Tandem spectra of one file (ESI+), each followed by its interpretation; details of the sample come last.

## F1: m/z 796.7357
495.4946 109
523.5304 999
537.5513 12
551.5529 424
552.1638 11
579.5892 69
The ion is C49H98NO6+. A better scan would help confirm this. RT 27.7 min.

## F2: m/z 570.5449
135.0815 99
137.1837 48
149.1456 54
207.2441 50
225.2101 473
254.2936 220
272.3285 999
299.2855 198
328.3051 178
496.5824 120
Tentative composition C35H72NO4+. A better scan would help confirm this. RT 27.7 min.

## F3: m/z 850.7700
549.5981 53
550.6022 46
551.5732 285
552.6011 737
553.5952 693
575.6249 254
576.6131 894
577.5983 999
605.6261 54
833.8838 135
Tentative composition C53H102NO6+. The selected precursor is its M+2 isotope peak. RT 27.9 min.

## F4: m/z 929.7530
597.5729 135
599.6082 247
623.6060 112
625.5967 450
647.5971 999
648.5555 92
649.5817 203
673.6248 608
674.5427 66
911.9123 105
Tentative composition C59H102NaO6+. RT 27.6 min.
Annotated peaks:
  599.6082 = C40H80NaO+
  647.5971 = C42H79O4+

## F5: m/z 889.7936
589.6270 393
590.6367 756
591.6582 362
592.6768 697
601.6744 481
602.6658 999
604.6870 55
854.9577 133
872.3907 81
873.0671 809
Tentative composition C55H105N2O6+. This ion alone may not settle the call. RT 27.9 min.

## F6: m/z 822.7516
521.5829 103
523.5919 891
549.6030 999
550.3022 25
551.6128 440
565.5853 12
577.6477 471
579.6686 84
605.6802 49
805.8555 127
Tentative composition C51H100NO6+. RT 27.9 min.

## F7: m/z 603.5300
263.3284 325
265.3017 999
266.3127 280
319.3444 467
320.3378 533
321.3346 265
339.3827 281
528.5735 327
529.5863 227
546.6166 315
The ion is C39H71O4+. A better scan would help confirm this. RT 27.8 min.

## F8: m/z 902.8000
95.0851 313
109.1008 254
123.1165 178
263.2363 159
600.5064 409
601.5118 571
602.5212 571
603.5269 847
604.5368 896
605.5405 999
Low-mass fragments fit 123.1165 C9H15+, 109.1008 C8H13+, 95.0851 C7H11+. No formula scored well. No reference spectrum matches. RT 27.9 min.

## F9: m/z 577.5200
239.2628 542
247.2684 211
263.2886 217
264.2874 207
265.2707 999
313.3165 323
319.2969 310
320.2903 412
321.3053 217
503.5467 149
The ion is C37H69O4+. A better scan would help confirm this. RT 27.8 min.

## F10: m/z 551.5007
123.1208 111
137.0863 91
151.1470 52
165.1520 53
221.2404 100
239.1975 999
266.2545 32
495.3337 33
The ion is C35H67O4+. A better scan would help confirm this. RT 27.8 min.

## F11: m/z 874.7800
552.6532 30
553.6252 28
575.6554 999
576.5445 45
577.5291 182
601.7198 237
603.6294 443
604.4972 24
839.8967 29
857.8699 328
Tentative composition C55H104NO6+. A better scan would help confirm this. RT 27.7 min.

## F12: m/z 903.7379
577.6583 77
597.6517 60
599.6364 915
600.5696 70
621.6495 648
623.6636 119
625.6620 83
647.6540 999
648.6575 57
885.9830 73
The ion is C57H100NaO6+. A better scan would help confirm this. RT 27.7 min.

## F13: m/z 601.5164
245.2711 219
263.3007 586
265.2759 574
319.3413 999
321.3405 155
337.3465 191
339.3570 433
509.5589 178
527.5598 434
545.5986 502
Tentative composition C39H69O4+. A better scan would help confirm this. RT 27.8 min.

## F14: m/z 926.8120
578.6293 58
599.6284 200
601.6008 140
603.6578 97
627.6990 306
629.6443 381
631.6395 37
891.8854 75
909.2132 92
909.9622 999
Tentative composition C59H108NO6+. A better scan would help confirm this. RT 27.9 min.

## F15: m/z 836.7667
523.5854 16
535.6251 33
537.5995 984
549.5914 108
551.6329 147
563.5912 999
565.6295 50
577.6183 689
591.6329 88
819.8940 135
The ion is C52H102NO6+. A better scan would help confirm this. RT 28.0 min.

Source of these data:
Source: Homo sapiens
MS platform: LTQ Velos ETD
Method: LC-MS/MS lipidomics, positive mode
Material: blood plasma
Project: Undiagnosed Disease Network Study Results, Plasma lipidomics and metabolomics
